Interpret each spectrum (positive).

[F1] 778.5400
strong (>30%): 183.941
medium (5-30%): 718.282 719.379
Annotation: Tentative composition C44H77NO8P+. This scan alone may not settle the call. Confidence 0.70. Observed at 965 s.

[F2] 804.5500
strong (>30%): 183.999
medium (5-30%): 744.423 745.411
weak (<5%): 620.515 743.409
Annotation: Tentative composition C46H79NO8P+. This scan alone may not settle the call. Observed at 969 s.

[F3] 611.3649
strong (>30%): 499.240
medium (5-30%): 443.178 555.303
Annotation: Tentative composition C40H52O3P+. Confidence 0.66. Observed at 981 s.
Structure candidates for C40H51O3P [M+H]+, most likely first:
CC(C)(C)c1ccc(OP(Oc2ccc(-c3ccccc3)cc2)Oc2ccc(C(C)(C)C)cc2C(C)(C)C)c(C(C)(C)C)c1 (in silico), p=10%
something else, p=90%
Peaks:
443.178 C28H28O3P+ (loss of C12H24)
499.240 C32H36O3P+ (loss of C8H16)
555.303 C36H44O3P+ (loss of C4H8)

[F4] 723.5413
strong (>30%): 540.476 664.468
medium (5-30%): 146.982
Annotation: A weak lead: SM 34:2;O2, C39H77N2O6P, [M+Na]+. Confidence 0.54. Observed at 984 s.
Peaks:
146.982 C2H5NaO4P+
664.468 C36H68NNaO6P+ (loss of C3H9N)

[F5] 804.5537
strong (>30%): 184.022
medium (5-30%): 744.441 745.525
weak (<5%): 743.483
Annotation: Ion formula C46H79NO8P+; adduct and structure open. This scan alone may not settle the call. Observed at 995 s.

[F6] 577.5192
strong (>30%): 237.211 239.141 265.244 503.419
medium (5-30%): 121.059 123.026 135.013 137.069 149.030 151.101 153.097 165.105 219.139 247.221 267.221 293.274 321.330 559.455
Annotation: Ion formula C37H69O4+; adduct and structure open. This scan alone may not settle the call. Much of the strong signal is not assigned to this ion. Observed at 998 s.

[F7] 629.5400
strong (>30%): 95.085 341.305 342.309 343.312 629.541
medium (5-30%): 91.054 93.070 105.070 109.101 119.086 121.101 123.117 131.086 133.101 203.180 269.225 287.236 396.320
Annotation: By mass alone: 133.101 C10H13+, 131.086 C10H11+, 123.117 C9H15+, 121.101 C9H13+, 119.086 C9H11+, 109.101 C8H13+, 105.070 C8H9+, 95.085 C7H11+, 93.070 C7H9+, 91.054 C7H7+. Often a marker: 91.054 (benzyl or tropylium); isomers are possible. Observed at 1010 s.

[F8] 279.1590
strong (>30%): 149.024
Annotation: Ion C16H23O4+, likely [M+H]+ of C16H22O4; structure open. Confidence 0.96. Observed at 1011 s.
Structure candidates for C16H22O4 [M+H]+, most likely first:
Dibutyl phthalate, CCCCOC(=O)c1ccccc1C(=O)OCCCC, p=30%
Diisobutyl phthalate, CC(C)COC(=O)c1ccccc1C(=O)OCC(C)C, p=11%
MEHP, CCCCC(CC)COC(=O)c1ccccc1C(=O)O, p=7%
Octyl hydrogen phthalate, CCCCCCCCOC(=O)c1ccccc1C(=O)O, p=5%
something else, p=47%
Peaks:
149.024 C8H5O3+ (loss of C8H18O)

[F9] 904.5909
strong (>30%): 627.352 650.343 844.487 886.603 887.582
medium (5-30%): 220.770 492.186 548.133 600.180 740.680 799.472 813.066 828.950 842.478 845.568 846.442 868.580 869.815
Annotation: Tentative composition C47H87NO13P+. Observed at 1015 s.

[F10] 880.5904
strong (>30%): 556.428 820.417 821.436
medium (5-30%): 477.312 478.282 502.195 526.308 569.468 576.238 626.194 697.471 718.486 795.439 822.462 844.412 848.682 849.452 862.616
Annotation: Tentative composition C45H87NO13P+. Much of the strong signal is not assigned to this ion. Observed at 1026 s.

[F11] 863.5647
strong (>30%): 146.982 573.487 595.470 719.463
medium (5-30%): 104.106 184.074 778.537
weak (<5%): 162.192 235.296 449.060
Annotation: Ion C45H84O13P+, likely [M+H]+ of C45H83O13P; structure open. This scan alone may not settle the call. Confidence 0.71. Observed at 1027 s.
Peaks:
184.074 C9H12O4+•
573.487 C37H65O4+
595.470 C32H68O7P+

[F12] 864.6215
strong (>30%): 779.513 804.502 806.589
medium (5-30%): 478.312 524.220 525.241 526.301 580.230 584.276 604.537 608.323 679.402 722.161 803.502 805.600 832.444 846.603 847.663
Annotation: Tentative composition C46H90NO11S+. This scan alone may not settle the call. Observed at 1038 s.

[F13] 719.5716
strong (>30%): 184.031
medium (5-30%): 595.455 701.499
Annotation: A weak lead: SM 34:1;O3, C39H79N2O7P, [M+H]+. This scan alone may not settle the call. Confidence 0.69. Observed at 1049 s.

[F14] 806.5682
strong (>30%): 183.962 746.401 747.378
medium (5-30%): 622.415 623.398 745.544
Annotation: Tentative composition C46H81NO8P+. This scan alone may not settle the call. Much of the strong signal is not assigned to this ion. Observed at 1058 s.

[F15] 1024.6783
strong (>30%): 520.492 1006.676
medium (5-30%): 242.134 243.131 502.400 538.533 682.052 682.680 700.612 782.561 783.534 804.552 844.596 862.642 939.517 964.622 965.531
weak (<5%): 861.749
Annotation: Ion formula C52H98NO18+; adduct and structure open. This scan alone may not settle the call. Observed at 1060 s.

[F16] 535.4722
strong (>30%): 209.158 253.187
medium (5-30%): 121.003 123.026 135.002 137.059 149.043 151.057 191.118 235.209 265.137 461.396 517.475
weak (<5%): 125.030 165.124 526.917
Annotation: Ion formula C34H63O4+; adduct and structure open. This scan alone may not settle the call. Much of the strong signal is not assigned to this ion. Observed at 1076 s.

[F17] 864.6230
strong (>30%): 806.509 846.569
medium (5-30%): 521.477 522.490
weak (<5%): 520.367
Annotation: Tentative composition C46H88NO13+. What was isolated is the M+2 isotope of that ion. Observed at 1086 s.

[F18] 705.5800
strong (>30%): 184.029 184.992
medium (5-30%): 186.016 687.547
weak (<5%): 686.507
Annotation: Tentative composition C40H82O7P+. This scan alone may not settle the call. Confidence 0.74. Observed at 1108 s.
Peaks:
184.029 C8H9O3P+•

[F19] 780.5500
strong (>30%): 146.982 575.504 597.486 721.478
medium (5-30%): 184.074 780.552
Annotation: Ion C42H80NNaO8P+, likely [M+Na]+ of C42H80NO8P; structure open. Class: Glycerophospholipids. Confidence 0.83. Observed at 1143 s.
Peaks:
146.982 C2H5NaO4P+
575.504 C37H67O4+
721.478 C39H71NaO8P+ (loss of C3H9N)
780.552 precursor

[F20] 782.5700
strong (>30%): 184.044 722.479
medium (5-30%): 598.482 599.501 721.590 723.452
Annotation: Tentative composition C44H81NO8P+. Much of the strong signal is not assigned to this ion. Observed at 1149 s.

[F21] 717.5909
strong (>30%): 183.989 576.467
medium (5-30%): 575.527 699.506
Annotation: Tentative composition C40H82N2O6P+. This scan alone may not settle the call. Observed at 1157 s.

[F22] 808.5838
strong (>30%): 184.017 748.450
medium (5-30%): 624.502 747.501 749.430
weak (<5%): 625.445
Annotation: Tentative composition C46H83NO8P+. Observed at 1174 s.

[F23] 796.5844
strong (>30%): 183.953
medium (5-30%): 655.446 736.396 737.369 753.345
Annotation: Ion formula C45H83NO8P+; adduct and structure open. This scan alone may not settle the call. Much of the strong signal is not assigned to this ion. Observed at 1188 s.

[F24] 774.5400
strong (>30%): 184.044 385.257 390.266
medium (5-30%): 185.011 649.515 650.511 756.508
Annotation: Tentative composition C45H77NO7P+. This scan alone may not settle the call. Observed at 1189 s.

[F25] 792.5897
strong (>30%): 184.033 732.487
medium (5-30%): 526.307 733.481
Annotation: Tentative composition C46H83NO7P+. This scan alone may not settle the call. Observed at 1191 s.

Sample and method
MS platform: LTQ Velos ETD
Preparation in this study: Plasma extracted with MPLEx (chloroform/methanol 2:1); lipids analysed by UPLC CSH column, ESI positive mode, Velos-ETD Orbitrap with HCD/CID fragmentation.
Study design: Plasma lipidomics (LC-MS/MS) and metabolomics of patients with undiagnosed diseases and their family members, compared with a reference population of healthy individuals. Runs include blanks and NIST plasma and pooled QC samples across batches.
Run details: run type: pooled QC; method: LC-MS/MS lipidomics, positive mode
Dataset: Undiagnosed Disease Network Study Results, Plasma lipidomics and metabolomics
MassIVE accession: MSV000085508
